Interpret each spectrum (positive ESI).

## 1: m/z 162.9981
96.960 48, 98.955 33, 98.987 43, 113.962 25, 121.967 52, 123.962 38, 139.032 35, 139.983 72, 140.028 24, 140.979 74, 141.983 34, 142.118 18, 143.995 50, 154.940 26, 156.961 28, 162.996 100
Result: Likely inorganic or metal-containing ion. A better scan would help confirm this. Retention 0.8 min.

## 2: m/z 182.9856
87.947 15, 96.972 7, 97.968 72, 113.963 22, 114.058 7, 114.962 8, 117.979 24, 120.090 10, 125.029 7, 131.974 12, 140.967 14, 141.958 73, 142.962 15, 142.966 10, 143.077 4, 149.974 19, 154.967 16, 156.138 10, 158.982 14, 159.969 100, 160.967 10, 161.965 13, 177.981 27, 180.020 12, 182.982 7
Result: Likely inorganic or metal-containing ion. Retention 0.9 min.

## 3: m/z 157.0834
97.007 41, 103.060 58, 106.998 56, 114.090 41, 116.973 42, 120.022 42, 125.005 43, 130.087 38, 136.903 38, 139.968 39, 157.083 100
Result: Ion formula probably C6H14NaO3+. This ion alone may not settle the call. Some main peaks are unassigned, so the spectrum may be mixed. Retention 1.2 min.

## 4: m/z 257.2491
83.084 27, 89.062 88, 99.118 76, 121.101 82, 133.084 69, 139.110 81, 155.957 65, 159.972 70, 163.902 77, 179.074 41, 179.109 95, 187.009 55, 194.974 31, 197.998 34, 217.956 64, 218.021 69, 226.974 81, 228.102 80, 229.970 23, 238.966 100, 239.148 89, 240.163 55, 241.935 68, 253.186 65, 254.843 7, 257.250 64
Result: Fragments with one fitting formula: 99.118 C7H15+. Retention 1.3 min.

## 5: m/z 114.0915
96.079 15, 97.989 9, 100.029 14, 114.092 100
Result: Ion formula C6H12NO+; adduct and structure open. A better scan would help confirm this. Retention 1.4 min.

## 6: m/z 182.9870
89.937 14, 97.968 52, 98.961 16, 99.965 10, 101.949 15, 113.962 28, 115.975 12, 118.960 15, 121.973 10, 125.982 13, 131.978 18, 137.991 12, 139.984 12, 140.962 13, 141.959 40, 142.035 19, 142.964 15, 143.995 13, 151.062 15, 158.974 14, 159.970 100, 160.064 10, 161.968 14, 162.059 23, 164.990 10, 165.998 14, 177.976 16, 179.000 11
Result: Likely inorganic or metal-containing ion. A better scan would help confirm this. Retention 1.4 min.

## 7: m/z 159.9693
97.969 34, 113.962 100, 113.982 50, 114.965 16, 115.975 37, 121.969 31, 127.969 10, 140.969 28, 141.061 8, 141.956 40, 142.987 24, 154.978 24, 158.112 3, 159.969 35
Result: Ion formula probably C4H2NO4S+. A better scan would help confirm this. Retention 1.6 min.

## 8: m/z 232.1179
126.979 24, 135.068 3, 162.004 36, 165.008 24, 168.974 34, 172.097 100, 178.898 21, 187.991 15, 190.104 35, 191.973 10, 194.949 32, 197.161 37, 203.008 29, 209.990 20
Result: Ion formula probably C10H18NO5+. A better scan would help confirm this. Some main peaks are unassigned, so the spectrum may be mixed. Retention 2.1 min.

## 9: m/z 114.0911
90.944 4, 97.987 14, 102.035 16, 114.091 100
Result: Ion formula probably C6H12NO+. Retention 2.2 min.

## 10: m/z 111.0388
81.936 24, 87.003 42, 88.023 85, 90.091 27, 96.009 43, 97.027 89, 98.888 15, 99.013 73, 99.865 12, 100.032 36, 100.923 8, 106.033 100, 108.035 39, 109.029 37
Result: No annotation. Retention 2.4 min.

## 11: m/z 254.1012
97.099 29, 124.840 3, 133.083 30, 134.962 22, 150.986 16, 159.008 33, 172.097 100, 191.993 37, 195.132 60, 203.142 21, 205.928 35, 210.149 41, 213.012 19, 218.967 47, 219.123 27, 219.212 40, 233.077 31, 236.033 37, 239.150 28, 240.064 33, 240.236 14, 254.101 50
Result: Ion formula C10H17NNaO5+; adduct and structure open. A better scan would help confirm this. Some main peaks are unassigned, so the spectrum may be mixed. Retention 2.5 min.

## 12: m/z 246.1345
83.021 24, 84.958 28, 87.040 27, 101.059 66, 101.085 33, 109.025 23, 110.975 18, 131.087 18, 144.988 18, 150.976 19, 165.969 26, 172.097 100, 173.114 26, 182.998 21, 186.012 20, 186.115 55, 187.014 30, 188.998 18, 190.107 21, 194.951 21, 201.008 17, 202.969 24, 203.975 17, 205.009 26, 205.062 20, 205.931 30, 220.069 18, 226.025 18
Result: Ion formula probably C11H20NO5+. Some main peaks are unassigned, so the spectrum may be mixed. Retention 2.9 min.

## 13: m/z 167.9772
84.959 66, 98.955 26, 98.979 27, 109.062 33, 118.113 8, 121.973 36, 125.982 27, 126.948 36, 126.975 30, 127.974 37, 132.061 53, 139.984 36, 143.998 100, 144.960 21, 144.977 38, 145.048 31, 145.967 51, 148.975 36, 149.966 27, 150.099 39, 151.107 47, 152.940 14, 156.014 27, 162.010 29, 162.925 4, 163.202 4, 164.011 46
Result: Neutral losses: H2O to 149.966. Retention 3.3 min.

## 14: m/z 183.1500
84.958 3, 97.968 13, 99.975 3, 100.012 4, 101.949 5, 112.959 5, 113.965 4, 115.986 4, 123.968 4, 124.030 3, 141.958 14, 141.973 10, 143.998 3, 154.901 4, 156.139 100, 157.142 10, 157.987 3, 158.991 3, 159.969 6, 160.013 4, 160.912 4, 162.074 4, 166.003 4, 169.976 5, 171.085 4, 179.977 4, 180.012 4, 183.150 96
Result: Ion formula probably C10H19N2O+. Retention 3.4 min.
Fragment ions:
156.139 C9H18NO+ (HCN lost)
183.150 precursor

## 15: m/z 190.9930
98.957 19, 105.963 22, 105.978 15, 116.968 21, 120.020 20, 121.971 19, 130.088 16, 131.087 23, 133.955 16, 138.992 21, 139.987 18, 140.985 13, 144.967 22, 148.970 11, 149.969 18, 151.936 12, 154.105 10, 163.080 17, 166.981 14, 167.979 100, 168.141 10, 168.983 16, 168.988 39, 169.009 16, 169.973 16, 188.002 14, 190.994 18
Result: No confident match or formula. Retention 3.5 min.

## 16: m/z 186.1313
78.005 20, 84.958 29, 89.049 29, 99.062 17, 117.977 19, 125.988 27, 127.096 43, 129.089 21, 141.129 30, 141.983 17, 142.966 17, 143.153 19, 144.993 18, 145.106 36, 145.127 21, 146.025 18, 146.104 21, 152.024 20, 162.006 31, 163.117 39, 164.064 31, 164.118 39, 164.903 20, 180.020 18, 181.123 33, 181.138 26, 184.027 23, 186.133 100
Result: Not annotated. Retention 3.5 min.

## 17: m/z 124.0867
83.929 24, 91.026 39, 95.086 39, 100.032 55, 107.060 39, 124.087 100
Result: Ion formula probably C6H10N3+. Retention 3.9 min.

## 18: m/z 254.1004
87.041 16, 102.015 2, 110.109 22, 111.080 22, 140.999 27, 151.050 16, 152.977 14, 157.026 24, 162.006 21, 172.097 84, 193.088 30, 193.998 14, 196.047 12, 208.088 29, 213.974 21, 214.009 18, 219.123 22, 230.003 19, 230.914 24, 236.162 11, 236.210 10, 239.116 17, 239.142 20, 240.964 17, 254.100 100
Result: Ion formula probably C10H17NNaO5+. This ion alone may not settle the call. Some main peaks are unassigned, so the spectrum may be mixed. Retention 4.2 min.

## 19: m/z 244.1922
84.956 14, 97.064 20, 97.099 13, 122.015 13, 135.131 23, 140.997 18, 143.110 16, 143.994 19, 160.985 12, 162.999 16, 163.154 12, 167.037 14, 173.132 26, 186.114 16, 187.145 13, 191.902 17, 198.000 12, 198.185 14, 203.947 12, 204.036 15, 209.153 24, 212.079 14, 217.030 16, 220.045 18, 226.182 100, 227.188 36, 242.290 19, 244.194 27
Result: Ion formula C13H26NO3+; adduct and structure open. Some main peaks are unassigned, so the spectrum may be mixed. Retention 4.2 min.

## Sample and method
Mass spectrometer: maXis
Run type: blank
Method: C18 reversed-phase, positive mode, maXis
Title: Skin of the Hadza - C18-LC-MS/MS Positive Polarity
